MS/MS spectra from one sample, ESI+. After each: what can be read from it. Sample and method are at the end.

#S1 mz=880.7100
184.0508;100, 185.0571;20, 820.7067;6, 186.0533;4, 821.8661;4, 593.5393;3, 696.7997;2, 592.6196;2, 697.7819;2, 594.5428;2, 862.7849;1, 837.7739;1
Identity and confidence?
Best ion formula, uncertain: C52H99NO7P+. A better scan would help confirm this. Estimated probability 0.78. Observed at 1433 s.

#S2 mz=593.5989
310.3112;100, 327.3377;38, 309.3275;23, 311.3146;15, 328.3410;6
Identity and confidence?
[M+H]+ of C38H76N2O2; probably CCCCCCCCCCCCCCCCCC(=O)NCCNC(=O)CCCCCCCCCCCCCCCCC or a near isomer. Likely class: Fatty Acyls. Estimated probability 0.75. Observed at 1434 s.
Assigned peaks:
  309.3275 C20H41N2+
  310.3112 C20H40NO+
  327.3377 C20H43N2O+
Candidates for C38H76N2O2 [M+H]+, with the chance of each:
  CCCCCCCCCCCCCCCCCC(=O)NCCNC(=O)CCCCCCCCCCCCCCCCC: 0.75
  other: 0.25

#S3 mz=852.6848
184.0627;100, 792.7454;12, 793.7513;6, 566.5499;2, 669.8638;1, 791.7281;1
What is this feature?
Best ion formula, uncertain: C50H95NO7P+. A better scan would help confirm this. Much of the strong signal is not assigned to this ion. Observed at 1436 s.

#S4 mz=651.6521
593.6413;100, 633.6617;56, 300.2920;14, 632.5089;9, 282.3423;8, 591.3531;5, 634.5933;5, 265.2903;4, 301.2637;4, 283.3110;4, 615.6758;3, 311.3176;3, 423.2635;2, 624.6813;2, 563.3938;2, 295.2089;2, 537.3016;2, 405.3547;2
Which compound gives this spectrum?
Likely inorganic or metal-containing ion. A better scan would help confirm this. Estimated probability 0.78. Observed at 1437 s.

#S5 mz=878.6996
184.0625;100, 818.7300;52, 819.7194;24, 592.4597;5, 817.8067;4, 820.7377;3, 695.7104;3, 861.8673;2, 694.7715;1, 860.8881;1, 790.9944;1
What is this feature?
Best ion formula, uncertain: C52H97NO7P+. A better scan would help confirm this. Much of the strong signal is not assigned to this ion. Observed at 1441 s.

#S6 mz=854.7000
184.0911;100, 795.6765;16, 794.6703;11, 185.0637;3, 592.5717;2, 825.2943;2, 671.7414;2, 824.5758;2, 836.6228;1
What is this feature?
Best ion formula, uncertain: C50H97NO7P+. A better scan would help confirm this. Much of the strong signal is not assigned to this ion. Observed at 1441 s.

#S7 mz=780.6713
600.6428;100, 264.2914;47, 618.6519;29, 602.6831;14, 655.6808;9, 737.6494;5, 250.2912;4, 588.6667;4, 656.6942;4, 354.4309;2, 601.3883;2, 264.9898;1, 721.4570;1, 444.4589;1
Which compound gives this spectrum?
C47H90NO7+; most likely C47H91NO8 as [M+H-H2O]+. No structure assigned. Likely class: Sphingolipids. A better scan would help confirm this. Estimated probability 0.92. Observed at 1442 s.
Assigned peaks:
  600.6428 C42H82N+

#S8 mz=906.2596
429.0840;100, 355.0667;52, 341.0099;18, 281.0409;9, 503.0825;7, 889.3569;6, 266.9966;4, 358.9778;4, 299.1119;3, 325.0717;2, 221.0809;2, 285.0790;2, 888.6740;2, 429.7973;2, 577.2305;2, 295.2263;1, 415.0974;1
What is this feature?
Likely siloxane background ion. A better scan would help confirm this. Estimated probability 0.93. Observed at 1454 s.

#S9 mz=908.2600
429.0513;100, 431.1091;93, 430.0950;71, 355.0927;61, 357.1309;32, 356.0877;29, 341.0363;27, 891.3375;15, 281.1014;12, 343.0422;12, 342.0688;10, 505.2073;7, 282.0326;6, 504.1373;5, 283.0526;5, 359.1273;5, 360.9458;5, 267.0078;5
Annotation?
Likely siloxane background ion. A better scan would help confirm this. Estimated probability 0.93. Observed at 1454 s.

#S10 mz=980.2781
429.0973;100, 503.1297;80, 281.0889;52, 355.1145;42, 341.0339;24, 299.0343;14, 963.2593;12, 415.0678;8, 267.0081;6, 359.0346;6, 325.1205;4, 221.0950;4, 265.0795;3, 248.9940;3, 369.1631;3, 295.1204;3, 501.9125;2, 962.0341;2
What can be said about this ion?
Likely siloxane background ion. A better scan would help confirm this. Estimated probability 0.93. Observed at 1484 s.

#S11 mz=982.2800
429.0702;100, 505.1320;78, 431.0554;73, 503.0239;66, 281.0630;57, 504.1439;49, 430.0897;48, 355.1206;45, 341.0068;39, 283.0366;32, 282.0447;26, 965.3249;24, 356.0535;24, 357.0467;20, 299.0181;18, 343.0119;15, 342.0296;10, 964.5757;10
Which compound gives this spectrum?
Best ion formula, uncertain: C43H52NO25+. A better scan would help confirm this. Estimated probability 0.76. Observed at 1484 s.
Assigned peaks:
  282.0447 C8H12NO10+
  342.0296 C9H12NO13+
  355.1206 C23H17NO3+•
  356.0535 C18H12O8+•
  357.0467 C14H13O11+
  430.0897 C21H18O10+•

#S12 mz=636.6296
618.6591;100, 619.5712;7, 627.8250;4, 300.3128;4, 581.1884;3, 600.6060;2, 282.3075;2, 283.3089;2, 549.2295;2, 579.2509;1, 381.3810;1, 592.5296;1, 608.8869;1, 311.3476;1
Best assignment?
Best ion formula, uncertain: C41H82NO3+. Another ion of the same compound would help confirm this. Much of the strong signal is not assigned to this ion. Observed at 1496 s.

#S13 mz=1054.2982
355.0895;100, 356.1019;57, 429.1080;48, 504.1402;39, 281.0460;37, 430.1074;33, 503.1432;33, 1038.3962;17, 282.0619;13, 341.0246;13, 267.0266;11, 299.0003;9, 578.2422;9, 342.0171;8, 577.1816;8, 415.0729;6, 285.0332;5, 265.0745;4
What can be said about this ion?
Likely siloxane background ion. A better scan would help confirm this. Estimated probability 0.93. Observed at 1503 s.

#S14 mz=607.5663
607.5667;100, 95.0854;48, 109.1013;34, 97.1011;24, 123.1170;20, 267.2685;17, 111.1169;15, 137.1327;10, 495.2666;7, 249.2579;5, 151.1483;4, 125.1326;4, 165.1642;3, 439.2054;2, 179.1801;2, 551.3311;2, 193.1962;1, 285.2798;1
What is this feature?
Composition C39H75O4+; not identified further. Likely class: Glycerolipids. Estimated probability 1.00. Observed at 1507 s.
Assigned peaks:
  95.0854 C7H11+
  97.1011 C7H13+
  109.1013 C8H13+
  111.1169 C8H15+
  123.1170 C9H15+
  125.1326 C9H17+
  137.1327 C10H17+
  151.1483 C11H19+
  165.1642 C12H21+
  249.2579 C18H33+
  267.2685 C18H35O+
  607.5667 precursor

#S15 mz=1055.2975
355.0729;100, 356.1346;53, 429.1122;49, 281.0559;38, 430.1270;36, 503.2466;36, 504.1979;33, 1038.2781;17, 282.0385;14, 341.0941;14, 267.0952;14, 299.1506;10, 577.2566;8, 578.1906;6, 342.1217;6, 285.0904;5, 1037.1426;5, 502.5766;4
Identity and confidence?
Likely siloxane background ion. A better scan would help confirm this. Estimated probability 0.93. Observed at 1513 s.

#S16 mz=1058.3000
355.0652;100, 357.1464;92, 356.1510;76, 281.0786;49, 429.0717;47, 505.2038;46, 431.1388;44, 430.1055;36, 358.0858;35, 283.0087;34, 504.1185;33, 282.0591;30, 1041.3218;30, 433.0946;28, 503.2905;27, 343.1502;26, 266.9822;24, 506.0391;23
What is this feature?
Likely siloxane background ion. A better scan would help confirm this. Estimated probability 0.92. Observed at 1513 s.

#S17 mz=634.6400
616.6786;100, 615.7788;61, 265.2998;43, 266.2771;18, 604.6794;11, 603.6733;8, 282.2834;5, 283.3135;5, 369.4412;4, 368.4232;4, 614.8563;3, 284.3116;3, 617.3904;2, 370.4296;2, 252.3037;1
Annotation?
Best ion formula, uncertain: C42H82NO2+. What was isolated is the M+2 isotope of that ion. Observed at 1519 s.

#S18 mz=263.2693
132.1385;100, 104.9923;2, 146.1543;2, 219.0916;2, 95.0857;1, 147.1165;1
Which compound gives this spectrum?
Best ion formula, uncertain: C14H35N2O2+. Estimated probability 0.74. Observed at 1523 s.
Assigned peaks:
  132.1385 C7H18NO+

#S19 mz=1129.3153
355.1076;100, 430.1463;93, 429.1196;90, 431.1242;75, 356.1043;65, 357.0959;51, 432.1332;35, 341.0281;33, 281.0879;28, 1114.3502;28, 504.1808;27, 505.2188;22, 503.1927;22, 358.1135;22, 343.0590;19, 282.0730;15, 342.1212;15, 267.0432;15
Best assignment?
Likely siloxane background ion. A better scan would help confirm this. Estimated probability 0.93. Observed at 1528 s.

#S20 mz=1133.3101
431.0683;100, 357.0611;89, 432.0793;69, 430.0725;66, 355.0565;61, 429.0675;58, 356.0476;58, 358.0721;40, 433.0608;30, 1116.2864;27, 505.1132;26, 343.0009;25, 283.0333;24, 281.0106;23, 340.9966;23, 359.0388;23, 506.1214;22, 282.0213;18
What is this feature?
Likely siloxane background ion. A better scan would help confirm this. Estimated probability 0.93. Observed at 1530 s.

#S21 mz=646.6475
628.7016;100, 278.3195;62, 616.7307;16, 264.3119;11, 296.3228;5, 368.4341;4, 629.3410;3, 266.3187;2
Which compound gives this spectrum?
Composition C43H84NO2+; not identified further. A better scan would help confirm this. Much of the strong signal is not assigned to this ion. Observed at 1533 s.

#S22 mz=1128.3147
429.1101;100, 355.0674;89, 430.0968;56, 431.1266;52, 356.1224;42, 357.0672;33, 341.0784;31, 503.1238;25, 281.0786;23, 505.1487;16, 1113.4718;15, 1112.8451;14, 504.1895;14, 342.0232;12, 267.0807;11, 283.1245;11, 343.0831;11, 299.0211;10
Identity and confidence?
Likely siloxane background ion. A better scan would help confirm this. Estimated probability 0.93. Observed at 1534 s.

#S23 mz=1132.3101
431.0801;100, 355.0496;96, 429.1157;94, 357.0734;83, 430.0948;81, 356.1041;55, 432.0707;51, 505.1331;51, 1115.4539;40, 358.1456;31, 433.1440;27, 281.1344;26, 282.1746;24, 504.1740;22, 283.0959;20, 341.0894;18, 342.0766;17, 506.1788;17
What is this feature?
Likely siloxane background ion. A better scan would help confirm this. Estimated probability 0.93. Observed at 1537 s.

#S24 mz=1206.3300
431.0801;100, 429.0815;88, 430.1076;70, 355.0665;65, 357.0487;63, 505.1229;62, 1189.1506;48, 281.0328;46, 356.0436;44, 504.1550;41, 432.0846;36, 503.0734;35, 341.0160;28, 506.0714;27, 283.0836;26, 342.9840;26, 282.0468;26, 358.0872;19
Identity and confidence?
Likely siloxane background ion. A better scan would help confirm this. Estimated probability 0.93. Observed at 1548 s.

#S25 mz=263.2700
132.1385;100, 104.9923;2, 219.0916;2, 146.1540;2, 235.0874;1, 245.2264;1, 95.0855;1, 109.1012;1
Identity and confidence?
Best ion formula, uncertain: C14H35N2O2+. Estimated probability 0.74. Observed at 1554 s.
Assigned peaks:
  132.1385 C7H18NO+

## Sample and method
Acquired on: LTQ Velos ETD
Study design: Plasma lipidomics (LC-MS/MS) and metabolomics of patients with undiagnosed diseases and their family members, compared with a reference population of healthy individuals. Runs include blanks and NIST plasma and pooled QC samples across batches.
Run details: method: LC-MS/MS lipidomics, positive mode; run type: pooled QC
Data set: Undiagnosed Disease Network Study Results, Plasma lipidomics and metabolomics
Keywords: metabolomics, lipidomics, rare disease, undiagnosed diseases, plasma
